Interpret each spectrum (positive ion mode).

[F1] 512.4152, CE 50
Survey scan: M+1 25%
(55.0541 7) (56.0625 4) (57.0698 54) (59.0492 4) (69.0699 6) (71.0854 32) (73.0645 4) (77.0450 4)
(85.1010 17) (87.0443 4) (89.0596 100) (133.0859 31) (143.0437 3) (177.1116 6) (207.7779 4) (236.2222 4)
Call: Tentatively Dodecylheptaglycol, CCCCCCCCCCCCOCCOCCOCCOCCOCCOCCOCCO or a related isomer (C26H54O8, [M+NH4]+). (p = 0.52). tR 44 s.
Chance of each structure for C26H54O8 [M+NH4]+: Dodecylheptaglycol, CCCCCCCCCCCCOCCOCCOCCOCCOCCOCCOCCO, p=0.52; none of these, p=0.48
Annotated peaks: 55.0541: C4H7+; 57.0698: C4H9+; 69.0699: C5H9+; 71.0854: C5H11+; 73.0645: C4H9O+; 85.1010: C6H13+; 87.0443: C4H7O2+; 89.0596: C4H9O2+; 133.0859: C6H13O3+; 177.1116: C8H17O4+

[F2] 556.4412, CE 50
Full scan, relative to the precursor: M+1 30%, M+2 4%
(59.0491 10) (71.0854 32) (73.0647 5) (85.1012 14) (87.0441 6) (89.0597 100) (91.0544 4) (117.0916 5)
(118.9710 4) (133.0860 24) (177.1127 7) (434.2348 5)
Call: Likely Octaethylene glycol monododecyl ether, CCCCCCCCCCCCOCCOCCOCCOCCOCCOCCOCCOCCO or a close isomer (C28H58O9, [M+NH4]+). Likely class: Organooxygen compounds. (p = 0.73). tR 44 s.
Chance of each structure for C28H58O9 [M+NH4]+: Octaethylene glycol monododecyl ether, CCCCCCCCCCCCOCCOCCOCCOCCOCCOCCOCCOCCO, p=0.73; none of these, p=0.27
Annotated peaks: 59.0491: C3H7O+; 71.0854: C5H11+; 73.0647: C4H9O+; 85.1012: C6H13+; 87.0441: C4H7O2+; 89.0597: C4H9O2+; 117.0916: C6H13O2+; 133.0860: C6H13O3+; 177.1127: C8H17O4+

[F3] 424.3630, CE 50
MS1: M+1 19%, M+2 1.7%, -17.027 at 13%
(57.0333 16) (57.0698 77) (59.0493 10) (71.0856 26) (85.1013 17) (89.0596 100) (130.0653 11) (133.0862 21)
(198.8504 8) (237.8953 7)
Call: Tentatively Laureth-5, CCCCCCCCCCCCOCCOCCOCCOCCOCCO or a related isomer (C22H46O6, [M+NH4]+). Likely class: Organooxygen compounds. (p = 0.56). tR 44 s.
Chance of each structure for C22H46O6 [M+NH4]+: Laureth-5, CCCCCCCCCCCCOCCOCCOCCOCCOCCO, p=0.56; CCCCCCCCC(C)CCOCCOCCOCCOCCOCCO, p=0.05; CCCCCCC(C)CCCCOCCOCCOCCOCCOCCO, p=0.04; CCCCCC(C)CCCCCOCCOCCOCCOCCOCCO, p=0.04; none of these, p=0.31
Annotated peaks: 57.0333: C3H5O+; 57.0698: C4H9+; 59.0493: C3H7O+; 71.0856: C5H11+; 85.1013: C6H13+

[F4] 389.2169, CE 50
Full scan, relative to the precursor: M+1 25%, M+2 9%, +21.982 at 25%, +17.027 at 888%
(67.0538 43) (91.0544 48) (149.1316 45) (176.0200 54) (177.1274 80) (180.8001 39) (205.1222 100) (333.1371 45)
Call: C19H33O8+; most likely C19H32O8 as [M+H]+. No structure assigned. Likely class: Carboxylic acids and derivatives. A better scan would help confirm this. (p = 0.89). tR 45 s.
Annotated peaks: 67.0538: C5H7+; 91.0544: C7H7+; 149.1316: C11H17+; 177.1274: C12H17O+; 205.1222: C13H17O2+

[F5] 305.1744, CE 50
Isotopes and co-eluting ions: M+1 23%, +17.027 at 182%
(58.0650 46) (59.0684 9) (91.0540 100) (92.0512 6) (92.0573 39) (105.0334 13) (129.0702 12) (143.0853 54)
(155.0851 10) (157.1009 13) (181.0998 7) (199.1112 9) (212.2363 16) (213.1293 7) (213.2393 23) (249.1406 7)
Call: C18H25O4+; most likely C18H24O4 as [M+H]+. No structure assigned. (p = 0.85). tR 45 s.
Annotated peaks: 91.0540: C7H7+; 105.0334: C7H5O+; 129.0702: C10H9+; 143.0853: C11H11+; 155.0851: C12H11+; 157.1009: C12H13+; 199.1112: C14H15O+

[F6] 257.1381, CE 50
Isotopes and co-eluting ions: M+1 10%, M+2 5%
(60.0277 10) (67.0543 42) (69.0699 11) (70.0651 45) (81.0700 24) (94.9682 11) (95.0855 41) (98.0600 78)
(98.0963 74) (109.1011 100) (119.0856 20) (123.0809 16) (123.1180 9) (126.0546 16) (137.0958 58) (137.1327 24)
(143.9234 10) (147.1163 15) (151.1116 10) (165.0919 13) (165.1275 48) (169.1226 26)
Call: Precursor loses C6H10O5 to 95.0855. Small ions: 169.1226 C10H17O2+, 165.1275 C11H17O+, 151.1116 C10H15O+, 147.1163 C11H15+, 137.1327 C10H17+, 137.0958 C9H13O+, 119.0856 C9H11+, 109.1011 C8H13+, 98.0963 C6H12N+, 98.0600 C5H8NO+, 95.0855 C7H11+, 81.0700 C6H9+, 70.0651 C4H8N+, 69.0699 C5H9+, 67.0543 C5H7+. No confident formula. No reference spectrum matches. tR 45 s.

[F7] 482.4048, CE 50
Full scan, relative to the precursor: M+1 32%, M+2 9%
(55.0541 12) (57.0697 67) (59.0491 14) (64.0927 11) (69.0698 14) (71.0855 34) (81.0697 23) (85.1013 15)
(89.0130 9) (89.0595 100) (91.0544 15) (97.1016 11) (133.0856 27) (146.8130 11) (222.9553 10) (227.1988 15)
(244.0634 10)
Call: C25H56NO7+; most likely C25H52O7 as [M+NH4]+. No structure assigned. Likely class: Organooxygen compounds. A better scan would help confirm this. (p = 0.85). tR 45 s.
Chance of each structure for C25H52O7 [M+NH4]+: CCCCCCCCCCCCCOCCOCCOCCOCCOCCOCCO, p=0.39; CC(C)CCCCCCCCCCOCCOCCOCCOCCOCCOCCO, p=0.06; none of these, p=0.55
Annotated peaks: 55.0541: C4H7+; 57.0697: C4H9+; 59.0491: C3H7O+; 69.0698: C5H9+; 71.0855: C5H11+; 81.0697: C6H9+; 85.1013: C6H13+; 91.0544: C7H7+; 97.1016: C7H13+

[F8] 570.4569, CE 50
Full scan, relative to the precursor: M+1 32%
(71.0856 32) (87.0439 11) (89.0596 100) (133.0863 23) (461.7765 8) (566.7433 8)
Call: Tentatively CCCCCCCCCCCCCOCCOCCOCCOCCOCCOCCOCCOCCO or a related isomer (C29H60O9, [M+NH4]+). Likely class: Organooxygen compounds. (p = 0.51). tR 45 s.
Chance of each structure for C29H60O9 [M+NH4]+: CCCCCCCCCCCCCOCCOCCOCCOCCOCCOCCOCCOCCO, p=0.51; CC(C)CCCCCCCCCCOCCOCCOCCOCCOCCOCCOCCOCCO, p=0.05; CCCCCCCCCCCC(C)OCCOCCOCCOCCOCCOCCOCCOCCO, p=0.04; none of these, p=0.40
Annotated peaks: 71.0856: C5H11+; 87.0439: C4H7O2+; 89.0596: C4H9O2+; 133.0863: C6H13O3+

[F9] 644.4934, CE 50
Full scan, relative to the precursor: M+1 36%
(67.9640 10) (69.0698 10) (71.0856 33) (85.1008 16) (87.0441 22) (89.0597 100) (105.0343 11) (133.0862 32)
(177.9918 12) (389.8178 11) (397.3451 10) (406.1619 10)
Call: Tentatively CCCCCCCCCCCCOCCOCCOCCOCCOCCOCCOCCOCCOCCOCCO or a related isomer (C32H66O11, [M+NH4]+). Likely class: Organooxygen compounds. (p = 0.61). tR 45 s.
Chance of each structure for C32H66O11 [M+NH4]+: CCCCCCCCCCCCOCCOCCOCCOCCOCCOCCOCCOCCOCCOCCO, p=0.61; none of these, p=0.39
Annotated peaks: 69.0698: C5H9+; 71.0856: C5H11+; 85.1008: C6H13+; 87.0441: C4H7O2+; 89.0597: C4H9O2+; 105.0343: C7H5O+; 133.0862: C6H13O3+

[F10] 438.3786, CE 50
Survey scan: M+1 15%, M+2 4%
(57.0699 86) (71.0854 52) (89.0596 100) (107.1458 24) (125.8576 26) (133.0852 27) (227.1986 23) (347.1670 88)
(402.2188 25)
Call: C23H52NO6+; most likely C23H48O6 as [M+NH4]+. No structure assigned. Likely class: Organooxygen compounds. (p = 0.71). tR 45 s.
Chance of each structure for C23H48O6 [M+NH4]+: 2-[2-[2-[2-(2-tridecoxyethoxy)ethoxy]ethoxy]ethoxy]ethanol, CCCCCCCCCCCCCOCCOCCOCCOCCOCCO, p=0.10; none of these, p=0.90
Annotated peaks: 57.0699: C4H9+; 71.0854: C5H11+

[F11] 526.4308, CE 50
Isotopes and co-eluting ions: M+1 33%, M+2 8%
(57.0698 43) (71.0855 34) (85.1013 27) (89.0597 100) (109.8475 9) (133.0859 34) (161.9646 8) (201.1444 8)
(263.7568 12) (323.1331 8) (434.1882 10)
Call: Tentatively CCCCCCCCCCCCCOCCOCCOCCOCCOCCOCCOCCO or a related isomer (C27H56O8, [M+NH4]+). (p = 0.67). tR 45 s.
Chance of each structure for C27H56O8 [M+NH4]+: CCCCCCCCCCCCCOCCOCCOCCOCCOCCOCCOCCO, p=0.67; CC(C)CCCCCCCCCCOCCOCCOCCOCCOCCOCCOCCO, p=0.04; none of these, p=0.29
Annotated peaks: 57.0698: C4H9+; 71.0855: C5H11+; 85.1013: C6H13+

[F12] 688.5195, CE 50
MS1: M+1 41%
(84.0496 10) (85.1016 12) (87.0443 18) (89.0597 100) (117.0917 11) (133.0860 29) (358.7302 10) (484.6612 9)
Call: Tentatively CCCCCCCCCCCCOCCOCCOCCOCCOCCOCCOCCOCCOCCOCCOCCO or a related isomer (C34H70O12, [M+NH4]+). Likely class: Organooxygen compounds. (p = 0.58). tR 45 s.
Chance of each structure for C34H70O12 [M+NH4]+: CCCCCCCCCCCCOCCOCCOCCOCCOCCOCCOCCOCCOCCOCCOCCO, p=0.58; none of these, p=0.42
Annotated peaks: 85.1016: C6H13+; 87.0443: C4H7O2+; 89.0597: C4H9O2+; 117.0917: C6H13O2+; 133.0860: C6H13O3+

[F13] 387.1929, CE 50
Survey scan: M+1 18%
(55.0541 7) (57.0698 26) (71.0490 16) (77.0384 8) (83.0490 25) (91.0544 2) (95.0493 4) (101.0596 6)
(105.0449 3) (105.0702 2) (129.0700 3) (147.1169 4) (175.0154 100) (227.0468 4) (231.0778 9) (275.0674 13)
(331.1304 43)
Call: Best ion formula, uncertain: C21H27N2O5+. tR 46 s.

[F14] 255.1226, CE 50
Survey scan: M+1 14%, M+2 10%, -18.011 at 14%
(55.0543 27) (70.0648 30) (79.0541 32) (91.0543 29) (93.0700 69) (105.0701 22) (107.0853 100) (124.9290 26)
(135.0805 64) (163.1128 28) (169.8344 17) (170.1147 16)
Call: Precursor loses C6H10O5 to 93.0700. Small ions: 135.0805 C9H11O+, 107.0853 C8H11+, 105.0701 C8H9+, 93.0700 C7H9+, 91.0543 C7H7+, 79.0541 C6H7+, 70.0648 C4H8N+, 55.0543 C4H7+. No confident formula. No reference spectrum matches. tR 46 s.

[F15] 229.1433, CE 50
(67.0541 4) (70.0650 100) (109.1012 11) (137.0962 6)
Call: Small ions: 137.0962 C9H13O+, 109.1012 C8H13+, 70.0650 C4H8N+. No confident formula. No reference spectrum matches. The spectrum may be mixed. tR 46 s.

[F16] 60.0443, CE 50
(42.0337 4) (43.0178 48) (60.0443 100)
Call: The ion is C2H6NO+. (p = 1.00). tR 46 s.
Annotated peaks: 42.0337: C2H4N+ (loss of H2O); 43.0178: C2H3O+ (loss of NH3); 60.0443: precursor

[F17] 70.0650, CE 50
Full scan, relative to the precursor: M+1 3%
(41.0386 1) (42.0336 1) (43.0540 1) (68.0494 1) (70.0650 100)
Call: C4H8N+; most likely C4H7N as [M+H]+. No structure assigned. (p = 0.87). tR 46 s.
Chance of each structure for C4H7N [M+H]+: 1-Pyrroline, C1=NCCC1, p=0.37; none of these, p=0.63
Annotated peaks: 41.0386: C3H5+ (loss of CH3N); 42.0336: C2H4N+ (loss of C2H4); 43.0540: C3H7+ (loss of HCN); 70.0650: precursor

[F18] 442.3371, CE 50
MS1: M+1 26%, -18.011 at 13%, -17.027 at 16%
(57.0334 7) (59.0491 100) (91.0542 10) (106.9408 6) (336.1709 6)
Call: [M+NH4]+ of C21H44O8; best candidate, uncertain: PPG (7), CC(O)COC(C)COC(C)COC(C)COC(C)COC(C)COC(C)CO. (p = 0.59). tR 47 s.
Chance of each structure for C21H44O8 [M+NH4]+: PPG (7), CC(O)COC(C)COC(C)COC(C)COC(C)COC(C)COC(C)CO, p=0.59; none of these, p=0.41
Annotated peaks: 57.0334: C3H5O+; 59.0491: C3H7O+; 91.0542: C7H7+

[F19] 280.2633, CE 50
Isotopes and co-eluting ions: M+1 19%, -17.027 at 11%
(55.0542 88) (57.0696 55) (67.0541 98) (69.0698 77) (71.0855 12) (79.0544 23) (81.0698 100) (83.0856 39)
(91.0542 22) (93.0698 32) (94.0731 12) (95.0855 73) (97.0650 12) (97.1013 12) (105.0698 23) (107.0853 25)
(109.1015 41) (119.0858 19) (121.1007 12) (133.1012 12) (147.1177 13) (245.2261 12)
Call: A weak lead: FA 18:2 amide, C18H33NO, [M+H]+. (p = 0.64). tR 47 s.
Annotated peaks: 55.0542: C4H7+; 57.0696: C4H9+; 67.0541: C5H7+; 69.0698: C5H9+; 71.0855: C5H11+; 79.0544: C6H7+; 81.0698: C6H9+; 83.0856: C6H11+; 91.0542: C7H7+; 93.0698: C7H9+; 95.0855: C7H11+; 97.0650: C6H9O+; 97.1013: C7H13+; 105.0698: C8H9+; 107.0853: C8H11+; 109.1015: C8H13+; 119.0858: C9H11+; 121.1007: C9H13+; 133.1012: C10H13+; 147.1177: C11H15+; 245.2261: C18H29+ (loss of H2O + NH3)

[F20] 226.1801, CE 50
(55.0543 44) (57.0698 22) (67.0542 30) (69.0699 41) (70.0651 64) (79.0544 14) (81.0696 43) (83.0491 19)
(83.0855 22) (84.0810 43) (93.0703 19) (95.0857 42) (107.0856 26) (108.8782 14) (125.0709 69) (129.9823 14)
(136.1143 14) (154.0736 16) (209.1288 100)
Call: Best ion formula, uncertain: C13H24NO2+. (p = 0.65) The spectrum may be mixed. tR 47 s.
Annotated peaks: 55.0543: C4H7+; 57.0698: C4H9+; 67.0542: C5H7+; 69.0699: C5H9+; 70.0651: C4H8N+; 79.0544: C6H7+; 81.0696: C6H9+; 83.0491: C5H7O+; 83.0855: C6H11+; 84.0810: C5H10N+; 93.0703: C7H9+; 95.0857: C7H11+; 107.0856: C8H11+

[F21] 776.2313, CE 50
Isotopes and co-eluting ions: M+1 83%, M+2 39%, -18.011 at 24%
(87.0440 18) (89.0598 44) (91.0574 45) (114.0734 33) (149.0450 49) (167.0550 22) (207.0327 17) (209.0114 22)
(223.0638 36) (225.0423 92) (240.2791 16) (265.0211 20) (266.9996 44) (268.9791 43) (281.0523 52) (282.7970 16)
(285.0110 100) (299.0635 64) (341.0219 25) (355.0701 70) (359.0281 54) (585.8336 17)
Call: Small ions: 89.0598 C4H9O2+, 87.0440 C4H7O2+. No confident formula. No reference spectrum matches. tR 47 s.

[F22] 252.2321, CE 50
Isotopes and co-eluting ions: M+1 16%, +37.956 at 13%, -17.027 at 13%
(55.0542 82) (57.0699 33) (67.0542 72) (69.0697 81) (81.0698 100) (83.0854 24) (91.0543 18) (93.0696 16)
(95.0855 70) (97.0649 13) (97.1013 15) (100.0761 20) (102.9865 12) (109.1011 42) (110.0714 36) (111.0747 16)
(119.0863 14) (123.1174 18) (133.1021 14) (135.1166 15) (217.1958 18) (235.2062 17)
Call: A weak lead: FA 16:2 amide, C16H29NO, [M+H]+. (p = 0.52). tR 47 s.
Annotated peaks: 55.0542: C4H7+; 57.0699: C4H9+; 67.0542: C5H7+; 69.0697: C5H9+; 81.0698: C6H9+; 83.0854: C6H11+; 91.0543: C7H7+; 93.0696: C7H9+; 95.0855: C7H11+; 97.0649: C6H9O+; 97.1013: C7H13+; 100.0761: C5H10NO+; 109.1011: C8H13+; 119.0863: C9H11+; 123.1174: C9H15+; 135.1166: C10H15+; 217.1958: C16H25+ (loss of H2O + NH3); 235.2062: C16H27O+ (loss of NH3)

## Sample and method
Species: Escherichia coli
MS platform: Thermo Orbitrap Exploris 240
Dose: 4x MIC
Time: 0 h
Material: culture supernatant
Strain: clinical isolate
Study: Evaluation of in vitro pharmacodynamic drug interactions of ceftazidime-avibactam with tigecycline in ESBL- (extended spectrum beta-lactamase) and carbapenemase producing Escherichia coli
